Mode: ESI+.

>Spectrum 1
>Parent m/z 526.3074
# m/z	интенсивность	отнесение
89.0592	58
102.0659	16
124.0790	39
133.0839	100
144.0721	14
146.0916	35	C8H13NNa+
155.0988	26
166.0904	39
177.1118	33
188.1004	39
199.1213	37
215.1288	17
217.1029	12
221.1379	22
222.1396	12
232.1306	16
250.8130	14
520.9690	20
Tentative composition C29H45NNaO6+. This ion alone may not settle the call. Confidence 0.68. Observed at 4.0 min.

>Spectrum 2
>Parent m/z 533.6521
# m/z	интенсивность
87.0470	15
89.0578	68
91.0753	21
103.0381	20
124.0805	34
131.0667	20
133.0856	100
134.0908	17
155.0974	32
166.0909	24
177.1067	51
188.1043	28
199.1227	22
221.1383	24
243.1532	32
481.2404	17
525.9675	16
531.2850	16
Small ions: 91.0753 C4H11O2+, 89.0578 C4H9O2+. Possible markers: 89.0578 (polyethylene glycol unit). No formula scored well. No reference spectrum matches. Observed at 4.0 min.

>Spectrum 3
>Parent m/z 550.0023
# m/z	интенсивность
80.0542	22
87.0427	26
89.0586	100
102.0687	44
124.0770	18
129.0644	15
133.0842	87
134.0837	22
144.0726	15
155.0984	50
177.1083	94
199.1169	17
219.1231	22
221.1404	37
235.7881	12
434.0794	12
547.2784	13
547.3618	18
Small ions: 89.0586 C4H9O2+, 87.0427 C4H7O2+. Possible markers: 89.0586 (polyethylene glycol unit). No formula scored well. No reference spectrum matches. Observed at 4.0 min.

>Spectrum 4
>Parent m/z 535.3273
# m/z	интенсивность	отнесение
89.0574	72
102.0657	43
111.0732	19
124.0801	37
133.0843	100
146.0918	19
147.0600	14
155.0997	24
164.1040	25
177.1095	79
199.1232	34
210.1131	20
221.1356	41
243.1516	36
265.1657	21
327.1961	11	C14H31O8+
475.2769	11
533.2554	57
Tentative composition C30H47O8+. A better scan would help confirm this. Confidence 0.76. Observed at 4.0 min.

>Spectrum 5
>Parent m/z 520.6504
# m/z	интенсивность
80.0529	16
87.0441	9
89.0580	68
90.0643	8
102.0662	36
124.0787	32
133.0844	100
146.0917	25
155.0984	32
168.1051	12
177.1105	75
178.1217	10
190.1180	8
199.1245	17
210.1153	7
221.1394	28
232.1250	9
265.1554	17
Small ions: 89.0580 C4H9O2+, 87.0441 C4H7O2+. Possible markers: 89.0580 (polyethylene glycol unit). No formula scored well. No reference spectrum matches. Observed at 4.0 min.

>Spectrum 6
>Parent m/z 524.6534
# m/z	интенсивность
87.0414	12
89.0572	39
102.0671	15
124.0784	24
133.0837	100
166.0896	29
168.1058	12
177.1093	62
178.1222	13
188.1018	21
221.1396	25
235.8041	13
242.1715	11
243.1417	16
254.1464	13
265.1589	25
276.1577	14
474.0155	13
Small ions: 89.0572 C4H9O2+, 87.0414 C4H7O2+. Possible markers: 89.0572 (polyethylene glycol unit). No formula scored well. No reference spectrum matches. Observed at 4.0 min.

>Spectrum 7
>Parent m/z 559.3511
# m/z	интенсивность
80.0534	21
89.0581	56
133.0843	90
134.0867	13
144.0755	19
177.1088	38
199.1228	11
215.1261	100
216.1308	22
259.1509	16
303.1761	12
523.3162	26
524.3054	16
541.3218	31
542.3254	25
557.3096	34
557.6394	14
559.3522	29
Losses from the precursor: NH3 to 542.3254. Small ions: 89.0581 C4H9O2+. Possible markers: 89.0581 (polyethylene glycol unit). Ranked ion formulas (unconfirmed): C28H51N2O9+ (score 0.11, explains 72%). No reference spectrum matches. Observed at 4.0 min.

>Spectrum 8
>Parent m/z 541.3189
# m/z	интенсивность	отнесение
89.0584	34	C4H9O2+
133.0846	34	C6H13O3+
144.0759	14
146.0886	7
166.0884	17
177.1113	23	C8H17O4+
188.0968	10
210.1112	8
215.1259	100	C11H19O4+
216.1318	18
221.1343	9	C10H21O5+
254.1377	8
259.1533	20	C13H23O5+
303.1782	17	C15H27O6+
347.2058	13	C17H31O7+ (loss of C8H18O5)
391.2285	12	C19H35O8+ (loss of C6H14O4)
523.3130	34
524.3190	8
Tentative composition C25H49O12+. Confidence 0.71. Observed at 4.0 min.
Possible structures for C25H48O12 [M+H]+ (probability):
- O=C(O)CCCCCCCC(=O)OCCOCCOCCOCCOCCOCCOCCOCCO (in silico) (17%)
- none of these (83%)

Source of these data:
Source: Homo sapiens
Acquired on: maXis
Study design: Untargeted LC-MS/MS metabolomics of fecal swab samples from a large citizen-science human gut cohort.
Clinical group: unhealthy (not otherwise specified)
Extract: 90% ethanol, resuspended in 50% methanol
Material: feces
Project: AmericanGut3K dataset
Tags: Fecal
Accession: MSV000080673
